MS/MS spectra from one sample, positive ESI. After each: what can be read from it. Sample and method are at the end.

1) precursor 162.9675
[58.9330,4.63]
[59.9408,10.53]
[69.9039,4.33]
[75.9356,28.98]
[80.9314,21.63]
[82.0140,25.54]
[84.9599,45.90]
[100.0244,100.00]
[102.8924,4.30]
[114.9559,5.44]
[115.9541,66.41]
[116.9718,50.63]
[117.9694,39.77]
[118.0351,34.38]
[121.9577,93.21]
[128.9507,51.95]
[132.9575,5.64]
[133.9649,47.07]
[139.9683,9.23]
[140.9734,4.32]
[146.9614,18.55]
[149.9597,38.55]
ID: Reads as inorganic or metal-containing ion. Estimated probability 0.80. It comes off at 0.3 min.

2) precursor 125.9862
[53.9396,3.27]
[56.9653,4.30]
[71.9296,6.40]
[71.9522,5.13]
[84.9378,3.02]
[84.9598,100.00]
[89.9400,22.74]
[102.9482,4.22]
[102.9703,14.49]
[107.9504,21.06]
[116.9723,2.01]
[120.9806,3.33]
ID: Reads as inorganic or metal-containing ion. Estimated probability 0.80. It comes off at 0.6 min.

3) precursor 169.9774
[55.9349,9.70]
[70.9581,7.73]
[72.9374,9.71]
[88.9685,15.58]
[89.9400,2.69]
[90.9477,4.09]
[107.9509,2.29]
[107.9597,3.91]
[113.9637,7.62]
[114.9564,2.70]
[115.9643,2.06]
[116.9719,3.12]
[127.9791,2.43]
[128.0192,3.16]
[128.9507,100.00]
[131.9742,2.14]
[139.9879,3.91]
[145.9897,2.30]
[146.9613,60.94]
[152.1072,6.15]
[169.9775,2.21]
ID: Reads as inorganic or metal-containing ion. Estimated probability 0.80. It comes off at 0.3 min.

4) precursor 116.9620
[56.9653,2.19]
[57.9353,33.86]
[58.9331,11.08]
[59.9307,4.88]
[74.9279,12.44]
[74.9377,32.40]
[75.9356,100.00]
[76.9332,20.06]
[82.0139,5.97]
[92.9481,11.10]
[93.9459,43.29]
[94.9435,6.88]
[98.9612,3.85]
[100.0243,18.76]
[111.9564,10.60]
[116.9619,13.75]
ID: Reads as inorganic or metal-containing ion. Estimated probability 0.80. It comes off at 0.2 min.

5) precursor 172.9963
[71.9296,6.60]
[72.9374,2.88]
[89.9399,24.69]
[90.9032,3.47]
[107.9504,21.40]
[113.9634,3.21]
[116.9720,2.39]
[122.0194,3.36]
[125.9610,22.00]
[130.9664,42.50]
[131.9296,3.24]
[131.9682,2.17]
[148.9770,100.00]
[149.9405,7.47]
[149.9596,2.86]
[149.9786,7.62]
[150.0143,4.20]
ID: Reads as inorganic or metal-containing ion. Estimated probability 0.80. It comes off at 0.5 min.

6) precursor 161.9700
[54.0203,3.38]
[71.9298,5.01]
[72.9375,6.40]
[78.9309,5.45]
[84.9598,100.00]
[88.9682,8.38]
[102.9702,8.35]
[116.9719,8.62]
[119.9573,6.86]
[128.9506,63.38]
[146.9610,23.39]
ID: Reads as inorganic or metal-containing ion. Estimated probability 0.80. It comes off at 0.4 min.

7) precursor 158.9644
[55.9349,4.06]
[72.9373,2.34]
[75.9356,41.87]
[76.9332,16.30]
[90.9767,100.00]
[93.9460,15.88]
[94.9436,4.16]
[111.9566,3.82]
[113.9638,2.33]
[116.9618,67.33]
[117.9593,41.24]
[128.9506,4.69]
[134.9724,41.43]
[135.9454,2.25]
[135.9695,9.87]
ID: Reads as inorganic or metal-containing ion. Estimated probability 0.80. It comes off at 0.2 min.

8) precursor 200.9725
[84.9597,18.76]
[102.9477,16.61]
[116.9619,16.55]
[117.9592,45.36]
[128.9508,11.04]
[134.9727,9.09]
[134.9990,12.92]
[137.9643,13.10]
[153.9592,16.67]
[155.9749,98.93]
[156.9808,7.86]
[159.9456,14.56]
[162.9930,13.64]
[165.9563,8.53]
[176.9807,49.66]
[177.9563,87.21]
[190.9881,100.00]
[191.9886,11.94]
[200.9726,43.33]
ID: Reads as inorganic or metal-containing ion. This scan alone may not settle the call. Estimated probability 0.78. It comes off at 0.2 min.

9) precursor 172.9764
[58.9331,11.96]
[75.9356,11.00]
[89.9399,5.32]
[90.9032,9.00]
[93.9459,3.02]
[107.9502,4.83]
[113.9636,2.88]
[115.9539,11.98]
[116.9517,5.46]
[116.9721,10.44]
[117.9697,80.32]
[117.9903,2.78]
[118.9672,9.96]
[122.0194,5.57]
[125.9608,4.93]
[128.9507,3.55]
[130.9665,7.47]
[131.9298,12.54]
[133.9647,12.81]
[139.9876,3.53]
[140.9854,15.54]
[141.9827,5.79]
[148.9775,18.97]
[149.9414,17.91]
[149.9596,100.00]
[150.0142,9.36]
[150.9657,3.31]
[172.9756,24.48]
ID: Reads as inorganic or metal-containing ion. Estimated probability 0.80. It comes off at 0.3 min.

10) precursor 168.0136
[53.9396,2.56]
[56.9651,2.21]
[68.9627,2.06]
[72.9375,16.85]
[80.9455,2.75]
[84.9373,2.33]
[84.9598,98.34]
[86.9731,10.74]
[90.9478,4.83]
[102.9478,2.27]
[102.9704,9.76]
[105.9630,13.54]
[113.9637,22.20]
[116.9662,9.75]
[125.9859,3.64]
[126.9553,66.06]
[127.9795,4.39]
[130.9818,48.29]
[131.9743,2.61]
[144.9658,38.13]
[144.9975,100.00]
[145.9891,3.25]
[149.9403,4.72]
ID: Reads as inorganic or metal-containing ion. Estimated probability 0.80. It comes off at 0.4 min.

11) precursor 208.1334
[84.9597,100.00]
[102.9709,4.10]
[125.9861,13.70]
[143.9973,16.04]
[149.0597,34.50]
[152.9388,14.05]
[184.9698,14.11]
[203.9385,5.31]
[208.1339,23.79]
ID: Tentative composition C12H18NO2+. Some main peaks are unassigned, so the spectrum may be mixed. It comes off at 0.3 min.

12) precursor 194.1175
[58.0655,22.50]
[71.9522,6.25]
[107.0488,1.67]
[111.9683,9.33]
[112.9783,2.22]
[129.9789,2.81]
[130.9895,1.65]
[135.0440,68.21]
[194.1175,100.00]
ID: Ion C11H16NO2+, likely [M]+ of C11H16NO2; structure open. This scan alone may not settle the call. Estimated probability 0.76. It comes off at 0.6 min.
Fragment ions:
  58.0655 = C3H8N+
  135.0440 = C8H7O2+ (loss of C3H9N)
  194.1175 = C11H16NO2+ precursor
Structure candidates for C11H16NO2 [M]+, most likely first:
  (4-carboxyphenyl)methyl-trimethylazanium, C[N+](C)(C)Cc1ccc(C(=O)O)cc1: 0.43
  (3-carboxyphenyl)methyl-trimethylazanium, C[N+](C)(C)Cc1cccc(C(=O)O)c1: 0.03
  none of these: 0.54

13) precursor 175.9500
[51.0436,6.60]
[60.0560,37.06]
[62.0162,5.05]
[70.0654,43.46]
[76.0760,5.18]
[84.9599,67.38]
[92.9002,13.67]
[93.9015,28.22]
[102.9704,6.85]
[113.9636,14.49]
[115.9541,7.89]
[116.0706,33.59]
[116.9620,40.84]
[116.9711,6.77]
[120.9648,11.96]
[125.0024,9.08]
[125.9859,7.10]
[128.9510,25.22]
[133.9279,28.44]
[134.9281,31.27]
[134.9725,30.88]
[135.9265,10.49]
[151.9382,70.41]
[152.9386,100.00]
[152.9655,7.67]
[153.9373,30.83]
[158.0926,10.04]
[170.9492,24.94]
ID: Reads as inorganic or metal-containing ion. Estimated probability 0.80. It comes off at 0.3 min.

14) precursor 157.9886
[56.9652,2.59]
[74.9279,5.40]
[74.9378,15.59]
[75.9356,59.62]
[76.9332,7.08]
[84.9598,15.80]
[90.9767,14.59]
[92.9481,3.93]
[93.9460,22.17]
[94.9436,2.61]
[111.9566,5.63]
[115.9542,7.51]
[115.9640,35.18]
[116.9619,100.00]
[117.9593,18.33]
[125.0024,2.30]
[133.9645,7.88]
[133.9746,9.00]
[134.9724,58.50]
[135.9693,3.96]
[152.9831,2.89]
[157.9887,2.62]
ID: Reads as inorganic or metal-containing ion. Estimated probability 0.80. It comes off at 0.3 min.

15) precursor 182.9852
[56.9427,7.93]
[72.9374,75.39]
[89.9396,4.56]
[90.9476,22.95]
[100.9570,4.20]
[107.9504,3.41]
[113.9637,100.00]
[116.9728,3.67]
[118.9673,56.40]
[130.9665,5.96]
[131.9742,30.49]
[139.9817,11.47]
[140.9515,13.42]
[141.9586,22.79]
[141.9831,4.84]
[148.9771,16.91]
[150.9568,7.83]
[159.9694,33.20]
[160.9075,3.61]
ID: Reads as inorganic or metal-containing ion. Estimated probability 0.80. It comes off at 0.5 min.

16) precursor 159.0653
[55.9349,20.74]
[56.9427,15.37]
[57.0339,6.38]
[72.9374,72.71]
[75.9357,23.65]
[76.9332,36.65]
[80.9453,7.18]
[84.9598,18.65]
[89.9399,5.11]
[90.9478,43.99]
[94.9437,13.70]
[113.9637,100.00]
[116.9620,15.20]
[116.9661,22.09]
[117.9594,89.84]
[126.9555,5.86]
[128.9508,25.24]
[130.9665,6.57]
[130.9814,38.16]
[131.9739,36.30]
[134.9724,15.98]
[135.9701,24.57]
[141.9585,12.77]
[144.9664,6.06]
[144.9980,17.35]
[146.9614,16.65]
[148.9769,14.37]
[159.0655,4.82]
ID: Reads as inorganic or metal-containing ion. Estimated probability 0.80. It comes off at 0.3 min.

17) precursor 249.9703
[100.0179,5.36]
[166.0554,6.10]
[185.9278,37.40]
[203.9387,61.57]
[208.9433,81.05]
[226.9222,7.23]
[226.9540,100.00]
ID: Reads as inorganic or metal-containing ion. Estimated probability 0.80. It comes off at 0.5 min.

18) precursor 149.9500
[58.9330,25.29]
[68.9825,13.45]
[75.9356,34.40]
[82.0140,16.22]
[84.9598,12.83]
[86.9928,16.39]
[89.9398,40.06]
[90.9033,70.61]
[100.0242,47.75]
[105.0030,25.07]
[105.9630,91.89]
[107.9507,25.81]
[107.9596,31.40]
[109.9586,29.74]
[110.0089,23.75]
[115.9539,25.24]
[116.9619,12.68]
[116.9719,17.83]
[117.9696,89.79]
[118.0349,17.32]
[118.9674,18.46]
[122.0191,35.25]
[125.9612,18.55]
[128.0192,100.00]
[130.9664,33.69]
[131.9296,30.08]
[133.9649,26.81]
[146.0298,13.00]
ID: Reads as inorganic or metal-containing ion. Estimated probability 0.80. It comes off at 0.3 min.

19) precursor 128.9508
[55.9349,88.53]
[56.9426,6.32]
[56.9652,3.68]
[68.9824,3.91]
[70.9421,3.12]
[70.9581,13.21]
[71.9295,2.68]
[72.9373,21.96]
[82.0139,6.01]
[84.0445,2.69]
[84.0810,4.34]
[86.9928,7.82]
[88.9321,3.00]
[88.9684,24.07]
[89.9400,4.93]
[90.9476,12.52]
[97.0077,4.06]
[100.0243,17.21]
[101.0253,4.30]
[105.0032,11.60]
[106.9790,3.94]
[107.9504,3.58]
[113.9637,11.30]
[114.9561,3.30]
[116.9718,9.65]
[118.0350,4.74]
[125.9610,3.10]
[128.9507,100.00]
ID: Reads as inorganic or metal-containing ion. Estimated probability 0.80. It comes off at 0.3 min.

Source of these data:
Instrument: Q Exactive
Study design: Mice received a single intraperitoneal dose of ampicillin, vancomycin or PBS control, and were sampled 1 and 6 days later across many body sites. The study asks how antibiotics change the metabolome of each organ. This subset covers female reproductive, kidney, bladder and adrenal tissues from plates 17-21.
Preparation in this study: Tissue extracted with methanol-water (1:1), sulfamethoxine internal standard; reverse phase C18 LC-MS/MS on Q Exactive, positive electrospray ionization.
Run type: standard
Method: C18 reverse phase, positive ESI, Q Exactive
Title: ABX 3D Mouse Plates 17-21
